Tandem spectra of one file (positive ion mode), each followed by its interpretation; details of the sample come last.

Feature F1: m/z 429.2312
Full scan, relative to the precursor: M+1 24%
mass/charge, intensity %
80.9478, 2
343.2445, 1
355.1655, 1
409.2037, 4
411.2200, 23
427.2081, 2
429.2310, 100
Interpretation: Mass differences fit H2O to 411.2200. Formula candidates: C22H37O6S+ (60% of fragment height). It comes off at 879 s. Energy setting: 32.

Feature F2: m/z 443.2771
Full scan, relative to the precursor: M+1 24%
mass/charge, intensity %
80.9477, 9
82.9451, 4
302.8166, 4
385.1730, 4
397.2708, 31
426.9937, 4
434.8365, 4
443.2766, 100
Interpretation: Mass differences fit CH2O2 to 397.2708. Ion formula probably C25H40NaO5+. (p = 0.51). It comes off at 885 s. Energy setting: 32.

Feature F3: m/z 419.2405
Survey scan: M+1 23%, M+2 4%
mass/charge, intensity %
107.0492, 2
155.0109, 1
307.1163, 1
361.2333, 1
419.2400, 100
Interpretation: Ion formula probably C22H36NaO6+. (p = 0.89). It comes off at 893 s. Energy setting: 32.

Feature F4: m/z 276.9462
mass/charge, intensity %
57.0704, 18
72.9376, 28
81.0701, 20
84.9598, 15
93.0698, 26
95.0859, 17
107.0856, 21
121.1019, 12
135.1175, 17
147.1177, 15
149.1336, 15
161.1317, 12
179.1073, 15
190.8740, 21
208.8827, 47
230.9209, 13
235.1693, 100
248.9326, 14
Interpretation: Mass differences fit C5H8 to 208.8827. Fragments with one fitting formula: 57.0704 C4H9+. The spectrum may be mixed. It comes off at 894 s. Energy setting: 32.

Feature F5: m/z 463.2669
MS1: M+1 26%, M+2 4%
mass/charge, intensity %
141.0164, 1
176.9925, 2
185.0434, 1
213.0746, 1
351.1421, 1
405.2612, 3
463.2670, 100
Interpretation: Assigned ions: 405.2612 C22H38NaO5+, 351.1421 C16H24NaO7+, 141.0164 C4H6NaO4+. Ion formula probably C24H40NaO7+. (p = 0.53). It comes off at 894 s. Energy setting: 32.

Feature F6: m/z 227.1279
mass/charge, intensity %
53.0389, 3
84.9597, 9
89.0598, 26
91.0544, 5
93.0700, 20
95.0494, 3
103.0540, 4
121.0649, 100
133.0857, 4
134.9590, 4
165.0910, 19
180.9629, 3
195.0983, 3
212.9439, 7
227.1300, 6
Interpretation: [M+H]+ of C12H18O4, probably 2-[2-(2-phenoxyethoxy)ethoxy]ethanol, OCCOCCOCCOc1ccccc1. Class: Phenol ethers. (p = 0.73) The spectrum may be mixed. It comes off at 895 s. Energy setting: 32.
Ranked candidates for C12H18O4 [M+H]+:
2-[2-(2-phenoxyethoxy)ethoxy]ethanol, OCCOCCOCCOc1ccccc1: 0.73
other: 0.27

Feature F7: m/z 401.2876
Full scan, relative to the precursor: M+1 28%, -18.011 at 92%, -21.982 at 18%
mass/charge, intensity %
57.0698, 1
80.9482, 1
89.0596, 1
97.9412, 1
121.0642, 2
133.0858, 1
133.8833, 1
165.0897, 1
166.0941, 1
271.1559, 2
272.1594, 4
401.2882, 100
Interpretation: Fragments with one fitting formula: 133.0858 C6H13O3+, 89.0596 C4H9O2+, 57.0698 C4H9+. Possible markers: 133.0858 (polyethylene glycol unit), 89.0596 (polyethylene glycol unit). It comes off at 898 s. Energy setting: 32.

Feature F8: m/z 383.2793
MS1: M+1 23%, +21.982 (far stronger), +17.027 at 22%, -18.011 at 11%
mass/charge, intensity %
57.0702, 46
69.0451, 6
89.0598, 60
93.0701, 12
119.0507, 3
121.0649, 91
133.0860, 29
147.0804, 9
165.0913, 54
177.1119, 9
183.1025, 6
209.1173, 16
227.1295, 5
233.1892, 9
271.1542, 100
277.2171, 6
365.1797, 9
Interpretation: Main product ions: 271.1542 C14H23O5+, 209.1173 C12H17O3+, 165.0913 C10H13O2+, 121.0649 C8H9O+, 93.0701 C7H9+, 57.0702 C4H9+. [M+H]+ of C22H38O5, probably Triton X-45(n=4), CC(C)(C)CC(C)(C)c1ccc(OCCOCCOCCOCCO)cc1. (p = 0.77). It comes off at 898 s. Energy setting: 32.
Ranked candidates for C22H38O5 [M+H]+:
Triton X-45(n=4), CC(C)(C)CC(C)(C)c1ccc(OCCOCCOCCOCCO)cc1: 0.77
other: 0.23

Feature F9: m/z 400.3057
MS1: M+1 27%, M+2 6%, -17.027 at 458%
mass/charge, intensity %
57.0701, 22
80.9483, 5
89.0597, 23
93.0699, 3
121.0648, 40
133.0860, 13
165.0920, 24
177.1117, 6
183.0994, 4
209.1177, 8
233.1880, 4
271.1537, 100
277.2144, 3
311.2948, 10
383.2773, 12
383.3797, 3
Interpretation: [M+NH4]+ of C22H38O5, probably Triton X-45(n=4), CC(C)(C)CC(C)(C)c1ccc(OCCOCCOCCOCCO)cc1. Class: Benzene and substituted derivatives. (p = 0.79). It comes off at 899 s. Energy setting: 32.
Ranked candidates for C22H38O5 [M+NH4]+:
Triton X-45(n=4), CC(C)(C)CC(C)(C)c1ccc(OCCOCCOCCOCCO)cc1: 0.79
other: 0.21

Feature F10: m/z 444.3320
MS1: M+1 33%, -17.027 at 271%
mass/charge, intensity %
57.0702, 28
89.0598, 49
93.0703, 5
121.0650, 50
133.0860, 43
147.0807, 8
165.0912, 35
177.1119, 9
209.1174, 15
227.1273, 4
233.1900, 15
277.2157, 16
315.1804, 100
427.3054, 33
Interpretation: Mass differences fit NH3 to 427.3054. [M+NH4]+ of C24H42O6, probably CC(C)(C)CC(C)(C)c1ccc(OCCOCCOCCOCCOCCO)cc1. Class: Benzene and substituted derivatives. (p = 0.77). It comes off at 901 s. Energy setting: 32.
Ranked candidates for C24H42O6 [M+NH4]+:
CC(C)(C)CC(C)(C)c1ccc(OCCOCCOCCOCCOCCO)cc1: 0.77
other: 0.23

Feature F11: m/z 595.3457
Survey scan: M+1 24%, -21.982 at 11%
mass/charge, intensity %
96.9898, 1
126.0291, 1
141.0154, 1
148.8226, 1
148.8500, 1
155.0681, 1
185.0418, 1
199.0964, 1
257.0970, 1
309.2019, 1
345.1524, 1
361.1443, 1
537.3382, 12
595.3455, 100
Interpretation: Main product ions: 537.3382 C28H50NaO8+, 345.1524 C14H26NaO8+, 185.0418 C6H10NaO5+, 141.0154 C4H6NaO4+. Ion formula probably C30H52NaO10+. (p = 0.53). It comes off at 901 s. Energy setting: 32.
Ranked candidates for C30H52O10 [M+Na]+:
CCCCCCCCc1ccc(OCCOCCOCCOCCOCCOCCOCCOCC(=O)O)cc1: 0.11
CC(C)(C)CC(C)(C)c1ccc(OCCOCCOCCOCCOCCOCCOCCOCC(=O)O)cc1 (in silico): 0.03
other: 0.86

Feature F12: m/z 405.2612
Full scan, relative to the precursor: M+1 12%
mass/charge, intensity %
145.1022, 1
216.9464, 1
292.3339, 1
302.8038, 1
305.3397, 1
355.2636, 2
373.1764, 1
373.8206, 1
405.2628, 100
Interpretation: Ion formula probably C22H38NaO5+. A better scan would help confirm this. It comes off at 902 s. Energy setting: 32.

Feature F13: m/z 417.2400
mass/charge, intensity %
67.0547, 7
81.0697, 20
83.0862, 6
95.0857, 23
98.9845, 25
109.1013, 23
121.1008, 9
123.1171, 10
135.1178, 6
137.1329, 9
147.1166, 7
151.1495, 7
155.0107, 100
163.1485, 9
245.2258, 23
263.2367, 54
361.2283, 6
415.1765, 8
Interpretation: Main product ions: 263.2367 C18H31O+, 245.2258 C18H29+, 155.0107 C3H8O5P+, 98.9845 H4O4P+. Ion formula probably C21H38O6P+. (p = 0.64) The spectrum may be mixed. It comes off at 902 s. Energy setting: 32.
Ranked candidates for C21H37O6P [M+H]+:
CPA(18:2(9Z,12Z)/0:0), CCCCCC=CCC=CCCCCCCCC(=O)OCC1COP(=O)(O)O1: 0.43
other: 0.57

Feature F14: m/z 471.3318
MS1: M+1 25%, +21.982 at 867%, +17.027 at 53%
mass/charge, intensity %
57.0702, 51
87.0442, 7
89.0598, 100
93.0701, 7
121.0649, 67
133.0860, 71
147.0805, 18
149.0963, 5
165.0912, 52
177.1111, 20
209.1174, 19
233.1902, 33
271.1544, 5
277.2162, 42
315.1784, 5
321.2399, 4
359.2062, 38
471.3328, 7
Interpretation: [M+H]+ of C26H46O7, probably CC(C)(C)CC(C)(C)c1ccc(OCCOCCOCCOCCOCCOCCO)cc1. Class: Benzene and substituted derivatives. (p = 0.71). It comes off at 902 s. Energy setting: 32.
Ranked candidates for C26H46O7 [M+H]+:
CC(C)(C)CC(C)(C)c1ccc(OCCOCCOCCOCCOCCOCCO)cc1: 0.71
other: 0.29

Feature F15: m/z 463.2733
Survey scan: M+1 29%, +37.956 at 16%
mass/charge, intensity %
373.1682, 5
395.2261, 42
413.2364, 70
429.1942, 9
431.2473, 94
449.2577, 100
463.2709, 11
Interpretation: Mass differences fit CH4O to 431.2473. Formula candidates: C24H39N4O3S+ (77% of fragment height); C23H43O7S+ (80% of fragment height). It comes off at 902 s. Energy setting: 32.

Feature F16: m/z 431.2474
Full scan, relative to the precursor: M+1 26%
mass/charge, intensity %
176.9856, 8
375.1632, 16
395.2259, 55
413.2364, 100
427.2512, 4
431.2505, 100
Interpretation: Mass differences fit H2O to 413.2364, 2 H2O to 395.2259. It comes off at 903 s. Energy setting: 32.

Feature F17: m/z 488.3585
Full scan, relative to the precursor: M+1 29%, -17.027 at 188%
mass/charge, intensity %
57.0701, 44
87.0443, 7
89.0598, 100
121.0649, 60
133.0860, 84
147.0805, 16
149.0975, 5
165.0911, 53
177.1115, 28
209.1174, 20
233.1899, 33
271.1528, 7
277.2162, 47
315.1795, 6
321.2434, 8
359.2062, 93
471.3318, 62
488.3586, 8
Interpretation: Mass differences fit NH3 to 471.3318. Fragment formulas: 471.3318 C26H47O7+, 359.2062 C18H31O7+, 165.0911 C10H13O2+, 121.0649 C8H9O+. [M+NH4]+ of C26H46O7, probably CC(C)(C)CC(C)(C)c1ccc(OCCOCCOCCOCCOCCOCCO)cc1. Class: Benzene and substituted derivatives. (p = 0.78). It comes off at 903 s. Energy setting: 32.
Ranked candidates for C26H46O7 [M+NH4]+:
CC(C)(C)CC(C)(C)c1ccc(OCCOCCOCCOCCOCCOCCO)cc1: 0.78
other: 0.22

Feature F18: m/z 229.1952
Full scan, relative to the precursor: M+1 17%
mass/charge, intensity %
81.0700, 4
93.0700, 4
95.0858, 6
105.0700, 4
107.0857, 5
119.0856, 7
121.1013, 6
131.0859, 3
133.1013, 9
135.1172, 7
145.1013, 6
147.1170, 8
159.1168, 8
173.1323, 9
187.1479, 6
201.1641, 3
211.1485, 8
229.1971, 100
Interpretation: Mass differences fit C2H4 to 201.1641, C3H6 to 187.1479, C4H8 to 173.1323. Fragments with one fitting formula: 173.1323 C13H17+, 159.1168 C12H15+, 147.1170 C11H15+, 145.1013 C11H13+, 135.1172 C10H15+, 133.1013 C10H13+, 121.1013 C9H13+, 119.0856 C9H11+. Formula candidates: C17H25+ (87% of fragment height). It comes off at 904 s. Energy setting: 32.

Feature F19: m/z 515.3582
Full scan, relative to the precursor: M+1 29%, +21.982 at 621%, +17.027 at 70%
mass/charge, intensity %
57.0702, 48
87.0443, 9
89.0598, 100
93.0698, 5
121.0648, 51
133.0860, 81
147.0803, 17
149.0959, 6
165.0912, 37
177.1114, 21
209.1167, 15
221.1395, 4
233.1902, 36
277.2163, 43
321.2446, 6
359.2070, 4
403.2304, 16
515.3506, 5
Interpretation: [M+H]+ of C28H50O8, probably CC(C)(C)CC(C)(C)c1ccc(OCCOCCOCCOCCOCCOCCOCCO)cc1. (p = 0.72). It comes off at 905 s. Energy setting: 32.
Ranked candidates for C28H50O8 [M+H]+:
CC(C)(C)CC(C)(C)c1ccc(OCCOCCOCCOCCOCCOCCOCCO)cc1: 0.72
other: 0.28

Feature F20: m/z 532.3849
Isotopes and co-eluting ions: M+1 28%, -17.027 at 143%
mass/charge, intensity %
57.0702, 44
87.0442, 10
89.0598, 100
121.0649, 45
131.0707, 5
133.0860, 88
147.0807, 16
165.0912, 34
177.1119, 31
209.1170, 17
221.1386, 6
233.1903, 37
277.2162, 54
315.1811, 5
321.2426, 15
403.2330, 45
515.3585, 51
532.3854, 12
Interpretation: Mass differences fit NH3 to 515.3585. [M+NH4]+ of C28H50O8, probably CC(C)(C)CC(C)(C)c1ccc(OCCOCCOCCOCCOCCOCCOCCO)cc1. Class: Benzene and substituted derivatives. (p = 0.79). It comes off at 905 s. Energy setting: 32.
Ranked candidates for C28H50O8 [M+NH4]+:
CC(C)(C)CC(C)(C)c1ccc(OCCOCCOCCOCCOCCOCCOCCO)cc1: 0.79
other: 0.21

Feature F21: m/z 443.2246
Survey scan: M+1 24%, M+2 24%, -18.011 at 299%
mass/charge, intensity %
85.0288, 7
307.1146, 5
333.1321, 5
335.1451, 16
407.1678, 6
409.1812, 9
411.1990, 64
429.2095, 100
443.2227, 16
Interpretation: Mass differences fit CH4O to 411.1990. Fragments with one fitting formula: 85.0288 C4H5O2+. It comes off at 905 s. Energy setting: 32.

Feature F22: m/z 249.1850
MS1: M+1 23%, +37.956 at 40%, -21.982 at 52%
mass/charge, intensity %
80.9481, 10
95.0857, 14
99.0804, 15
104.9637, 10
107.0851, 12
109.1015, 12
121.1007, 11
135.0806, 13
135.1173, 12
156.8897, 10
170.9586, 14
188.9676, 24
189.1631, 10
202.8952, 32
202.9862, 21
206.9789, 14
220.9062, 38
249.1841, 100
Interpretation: Mass differences fit C2H4O2 to 189.1631. Ion formula probably C16H25O2+. It comes off at 905 s. Energy setting: 32.

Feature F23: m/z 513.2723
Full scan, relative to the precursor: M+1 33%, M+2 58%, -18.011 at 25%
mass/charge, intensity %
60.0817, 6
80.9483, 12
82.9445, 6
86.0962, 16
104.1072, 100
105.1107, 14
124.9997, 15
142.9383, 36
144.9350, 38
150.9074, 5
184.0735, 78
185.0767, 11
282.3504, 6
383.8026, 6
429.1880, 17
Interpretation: Fragments with one fitting formula: 104.1072 C5H14NO+, 86.0962 C5H12N+. Possible markers: 104.1072 (choline). It comes off at 905 s. Energy setting: 32.

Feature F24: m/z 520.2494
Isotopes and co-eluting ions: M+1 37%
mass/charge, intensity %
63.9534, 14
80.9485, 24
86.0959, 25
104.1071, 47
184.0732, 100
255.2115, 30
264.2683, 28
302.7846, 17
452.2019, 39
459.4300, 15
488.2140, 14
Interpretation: Fragments with one fitting formula: 104.1071 C5H14NO+, 86.0959 C5H12N+. Possible markers: 104.1071 (choline). Formula candidates: C34H34NO4+ (66% of fragment height). It comes off at 906 s. Energy setting: 32.

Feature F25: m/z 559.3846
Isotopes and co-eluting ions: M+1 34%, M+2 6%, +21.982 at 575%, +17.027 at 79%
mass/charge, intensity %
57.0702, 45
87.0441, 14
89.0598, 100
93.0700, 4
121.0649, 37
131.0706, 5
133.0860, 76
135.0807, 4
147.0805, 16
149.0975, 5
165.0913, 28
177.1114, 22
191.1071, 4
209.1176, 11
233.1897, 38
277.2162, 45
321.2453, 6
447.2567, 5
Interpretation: Peaks explained: 277.2162 C18H29O2+, 133.0860 C6H13O3+, 89.0598 C4H9O2+, 57.0702 C4H9+. Tentatively Anapoe-X-114, CC(C)(C)CC(C)(C)c1ccc(OCCOCCOCCOCCOCCOCCOCCOCCO)cc1 (C30H54O9, [M+H]+). Class: Benzene and substituted derivatives. (p = 0.70). It comes off at 906 s. Energy setting: 32.
Ranked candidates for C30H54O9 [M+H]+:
Anapoe-X-114, CC(C)(C)CC(C)(C)c1ccc(OCCOCCOCCOCCOCCOCCOCCOCCO)cc1: 0.70
other: 0.30

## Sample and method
Mass spectrometer: Thermo Q Exactive HF-X Orbitrap
Preparation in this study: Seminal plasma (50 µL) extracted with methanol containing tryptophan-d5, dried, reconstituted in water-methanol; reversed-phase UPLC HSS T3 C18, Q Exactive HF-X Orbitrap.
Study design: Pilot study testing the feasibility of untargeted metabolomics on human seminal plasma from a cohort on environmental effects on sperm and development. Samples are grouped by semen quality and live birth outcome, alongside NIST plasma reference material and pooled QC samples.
Run type: pooled QC
Run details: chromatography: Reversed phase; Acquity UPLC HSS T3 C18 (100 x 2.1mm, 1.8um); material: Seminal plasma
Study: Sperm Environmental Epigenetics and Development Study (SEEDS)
